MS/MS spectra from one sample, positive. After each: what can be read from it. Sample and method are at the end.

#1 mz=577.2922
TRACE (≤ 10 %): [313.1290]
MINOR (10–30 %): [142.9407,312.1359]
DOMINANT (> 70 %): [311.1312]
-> Formula candidates: C28H46N2NaO7S+ (96% of fragment height). tR 5.7 min.

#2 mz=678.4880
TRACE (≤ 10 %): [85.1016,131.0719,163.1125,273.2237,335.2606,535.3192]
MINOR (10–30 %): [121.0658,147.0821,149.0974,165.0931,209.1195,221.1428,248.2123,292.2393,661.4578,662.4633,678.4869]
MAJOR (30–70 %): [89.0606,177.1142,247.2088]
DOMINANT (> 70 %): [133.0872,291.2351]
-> Mass differences fit NH3 to 661.4578. By mass alone: 89.0606 C4H9O2+, 85.1016 C6H13+. tR 7.0 min.

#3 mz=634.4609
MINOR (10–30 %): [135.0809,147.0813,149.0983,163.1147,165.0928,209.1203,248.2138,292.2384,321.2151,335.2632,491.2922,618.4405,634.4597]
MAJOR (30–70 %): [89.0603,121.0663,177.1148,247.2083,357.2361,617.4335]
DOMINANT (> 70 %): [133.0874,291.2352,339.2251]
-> Ion formula C33H64NO10+; adduct and structure open. tR 7.0 min.

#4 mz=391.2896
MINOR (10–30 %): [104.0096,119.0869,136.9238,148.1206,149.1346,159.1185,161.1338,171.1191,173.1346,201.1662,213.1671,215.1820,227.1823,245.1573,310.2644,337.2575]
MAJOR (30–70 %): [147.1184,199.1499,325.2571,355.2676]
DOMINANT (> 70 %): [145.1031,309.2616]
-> Formula candidates: C21H43O4S+ (83% of fragment height). Mass differences fit 2 H2O to 355.2676, 3 H2O to 337.2575. tR 5.7 min.

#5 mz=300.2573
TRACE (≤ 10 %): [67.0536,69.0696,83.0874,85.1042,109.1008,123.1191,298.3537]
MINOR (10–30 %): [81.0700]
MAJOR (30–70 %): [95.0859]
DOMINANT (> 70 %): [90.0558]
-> By mass alone: 95.0859 C7H11+, 90.0558 C3H8NO2+, 81.0700 C6H9+, 69.0696 C5H9+. tR 7.0 min.

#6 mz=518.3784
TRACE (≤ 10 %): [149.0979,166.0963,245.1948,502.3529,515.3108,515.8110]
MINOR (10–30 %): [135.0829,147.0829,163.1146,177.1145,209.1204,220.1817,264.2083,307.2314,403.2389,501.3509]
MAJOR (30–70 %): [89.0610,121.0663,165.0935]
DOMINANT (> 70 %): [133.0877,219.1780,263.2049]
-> Mass differences fit NH3 to 501.3509. By mass alone: 89.0610 C4H9O2+. tR 6.4 min.

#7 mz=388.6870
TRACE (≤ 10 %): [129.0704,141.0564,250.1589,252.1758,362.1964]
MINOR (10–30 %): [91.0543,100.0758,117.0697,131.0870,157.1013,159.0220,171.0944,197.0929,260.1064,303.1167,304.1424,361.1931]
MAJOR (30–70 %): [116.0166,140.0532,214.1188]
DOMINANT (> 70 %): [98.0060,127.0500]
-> By mass alone: 157.1013 C12H13+, 129.0704 C10H9+, 117.0697 C9H9+, 91.0543 C7H7+. tR 5.4 min.

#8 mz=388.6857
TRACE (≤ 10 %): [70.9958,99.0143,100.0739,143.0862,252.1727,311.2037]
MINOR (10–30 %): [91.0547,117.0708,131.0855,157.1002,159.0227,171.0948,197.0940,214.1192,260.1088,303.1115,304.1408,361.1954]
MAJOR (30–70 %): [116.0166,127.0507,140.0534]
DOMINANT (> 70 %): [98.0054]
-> By mass alone: 143.0862 C11H11+, 131.0855 C10H11+, 91.0547 C7H7+. tR 5.3 min.

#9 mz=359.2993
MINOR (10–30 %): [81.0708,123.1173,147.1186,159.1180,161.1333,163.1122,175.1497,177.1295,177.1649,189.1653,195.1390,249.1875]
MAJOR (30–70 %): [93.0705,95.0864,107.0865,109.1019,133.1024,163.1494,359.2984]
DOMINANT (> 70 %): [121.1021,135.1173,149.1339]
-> Tentatively Lithocholic acid, CC(CCC(=O)O)C1CCC2C3CCC4CC(O)CCC4(C)C3CCC12C (C24H40O3, [M+H-H2O]+). Estimated probability 0.60. tR 6.8 min.
Assigned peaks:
81.0708 = C6H9+
93.0705 = C7H9+
95.0864 = C7H11+
107.0865 = C8H11+
109.1019 = C8H13+
121.1021 = C9H13+
123.1173 = C9H15+
135.1173 = C10H15+
159.1180 = C12H15+
161.1333 = C12H17+
163.1122 = C11H15O+
177.1649 = C13H21+
195.1390 = C12H19O2+
Ranked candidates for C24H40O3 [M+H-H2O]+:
Lithocholic acid, CC(CCC(=O)O)C1CCC2C3CCC4CC(O)CCC4(C)C3CCC12C, p=0.60
CC(CCC(=O)O)C1CCC2C3CCC4CCCC(O)C4(C)C3CCC12C, p=0.04
7alpha-Hydroxy-5beta-cholan-24-oic Acid, CC(CCC(=O)O)C1CCC2C3C(O)CC4CCCCC4(C)C3CCC12C, p=0.03
none of these, p=0.33

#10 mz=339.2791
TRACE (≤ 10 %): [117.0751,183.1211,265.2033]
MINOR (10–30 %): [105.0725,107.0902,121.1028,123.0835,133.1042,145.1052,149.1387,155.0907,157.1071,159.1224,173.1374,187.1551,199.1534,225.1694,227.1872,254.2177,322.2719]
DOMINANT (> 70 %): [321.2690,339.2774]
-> Mass differences fit H2O to 321.2690. By mass alone: 149.1387 C5H17N4O+. tR 6.0 min.

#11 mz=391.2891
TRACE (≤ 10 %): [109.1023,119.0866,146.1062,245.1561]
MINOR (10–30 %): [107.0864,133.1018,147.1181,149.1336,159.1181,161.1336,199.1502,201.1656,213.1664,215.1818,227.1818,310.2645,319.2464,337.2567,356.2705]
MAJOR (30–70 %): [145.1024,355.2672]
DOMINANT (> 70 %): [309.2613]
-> Ion formula C24H39O4+; adduct and structure open. A better scan would help confirm this. tR 5.6 min.

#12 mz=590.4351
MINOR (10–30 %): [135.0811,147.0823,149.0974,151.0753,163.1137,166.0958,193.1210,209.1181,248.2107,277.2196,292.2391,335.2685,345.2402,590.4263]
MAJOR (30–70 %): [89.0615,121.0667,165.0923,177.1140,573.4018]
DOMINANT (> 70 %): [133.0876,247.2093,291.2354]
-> By mass alone: 135.0811 C9H11O+. tR 7.1 min.

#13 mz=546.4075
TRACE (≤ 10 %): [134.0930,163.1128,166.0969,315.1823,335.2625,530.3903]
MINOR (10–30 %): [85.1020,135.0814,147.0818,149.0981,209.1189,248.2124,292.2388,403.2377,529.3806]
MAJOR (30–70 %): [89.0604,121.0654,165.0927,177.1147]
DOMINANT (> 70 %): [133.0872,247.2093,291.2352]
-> Mass differences fit NH3 to 529.3806. By mass alone: 89.0604 C4H9O2+, 85.1020 C6H13+. tR 7.0 min.

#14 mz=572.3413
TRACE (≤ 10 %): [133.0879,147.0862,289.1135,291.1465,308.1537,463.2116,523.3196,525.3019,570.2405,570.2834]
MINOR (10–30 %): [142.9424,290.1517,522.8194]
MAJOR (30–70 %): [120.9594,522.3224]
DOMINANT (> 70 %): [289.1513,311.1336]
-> Formula candidates: C33H50NO5S+ (73% of fragment height). tR 5.8 min.

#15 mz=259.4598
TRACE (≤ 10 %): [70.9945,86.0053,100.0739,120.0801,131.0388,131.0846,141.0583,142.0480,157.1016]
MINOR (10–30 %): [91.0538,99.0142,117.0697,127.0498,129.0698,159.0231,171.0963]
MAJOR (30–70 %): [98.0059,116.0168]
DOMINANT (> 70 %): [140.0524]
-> No confident match or formula. tR 5.4 min.

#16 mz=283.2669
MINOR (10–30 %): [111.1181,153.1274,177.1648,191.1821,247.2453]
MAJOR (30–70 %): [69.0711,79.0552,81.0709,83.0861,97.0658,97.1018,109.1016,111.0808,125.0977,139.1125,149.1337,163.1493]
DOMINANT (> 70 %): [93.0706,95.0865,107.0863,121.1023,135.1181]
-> Mass differences fit 2 H2O to 247.2453. By mass alone: 111.1181 C8H15+, 83.0861 C6H11+, 81.0709 C6H9+, 79.0552 C6H7+, 69.0711 C5H9+. tR 7.1 min.

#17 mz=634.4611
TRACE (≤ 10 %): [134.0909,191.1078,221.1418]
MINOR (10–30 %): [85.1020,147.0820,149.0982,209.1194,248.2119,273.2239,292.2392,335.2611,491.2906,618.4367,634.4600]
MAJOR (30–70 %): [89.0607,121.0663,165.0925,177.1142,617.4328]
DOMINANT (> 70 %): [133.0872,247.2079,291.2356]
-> Mass differences fit NH3 to 617.4328. By mass alone: 89.0607 C4H9O2+, 85.1020 C6H13+. tR 7.0 min.

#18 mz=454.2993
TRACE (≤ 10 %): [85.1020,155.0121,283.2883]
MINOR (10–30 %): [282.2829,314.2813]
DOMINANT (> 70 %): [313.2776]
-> Ion formula C21H45NO7P+; adduct and structure open. Some main peaks are unassigned, so the spectrum may be mixed. tR 6.4 min.

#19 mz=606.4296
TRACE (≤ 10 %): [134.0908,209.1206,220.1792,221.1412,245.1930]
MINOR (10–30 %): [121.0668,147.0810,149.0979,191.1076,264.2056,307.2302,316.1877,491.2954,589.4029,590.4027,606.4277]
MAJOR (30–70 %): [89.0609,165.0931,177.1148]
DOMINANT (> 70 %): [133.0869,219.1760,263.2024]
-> Mass differences fit NH3 to 589.4029. By mass alone: 89.0609 C4H9O2+. tR 6.5 min.

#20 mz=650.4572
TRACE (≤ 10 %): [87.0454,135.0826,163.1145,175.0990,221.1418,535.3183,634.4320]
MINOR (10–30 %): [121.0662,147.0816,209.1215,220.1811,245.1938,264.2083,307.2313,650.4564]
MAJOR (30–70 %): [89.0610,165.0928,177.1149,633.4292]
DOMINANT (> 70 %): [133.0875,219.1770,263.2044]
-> Mass differences fit NH3 to 633.4292. By mass alone: 89.0610 C4H9O2+. tR 6.4 min.

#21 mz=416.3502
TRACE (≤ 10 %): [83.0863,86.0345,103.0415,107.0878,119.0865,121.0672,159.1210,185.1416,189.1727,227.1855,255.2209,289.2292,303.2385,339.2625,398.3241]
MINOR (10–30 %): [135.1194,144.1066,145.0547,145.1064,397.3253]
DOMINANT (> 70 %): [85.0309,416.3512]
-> Ion formula probably C27H46NO2+. This spectrum alone may not be enough to confirm it. Some main peaks are unassigned, so the spectrum may be mixed. tR 6.1 min.

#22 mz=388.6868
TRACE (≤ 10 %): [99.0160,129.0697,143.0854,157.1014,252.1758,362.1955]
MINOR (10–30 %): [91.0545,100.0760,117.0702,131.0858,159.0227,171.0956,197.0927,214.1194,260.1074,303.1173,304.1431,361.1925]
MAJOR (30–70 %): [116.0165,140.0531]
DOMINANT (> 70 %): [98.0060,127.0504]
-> By mass alone: 157.1014 C12H13+, 143.0854 C11H11+, 131.0858 C10H11+, 129.0697 C10H9+, 117.0702 C9H9+, 91.0545 C7H7+. tR 5.4 min.

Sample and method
Source: Homo sapiens
Mass spectrometer: maXis
Preparation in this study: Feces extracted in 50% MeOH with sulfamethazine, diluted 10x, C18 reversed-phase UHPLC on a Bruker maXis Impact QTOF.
Sample metadata: treatment: with buffer; material: feces; clinical group: HIV infection with opioid and methamphetamine addiction; extract: 50% methanol; method: C18 RP-UHPLC, Bruker maXis Impact
Study: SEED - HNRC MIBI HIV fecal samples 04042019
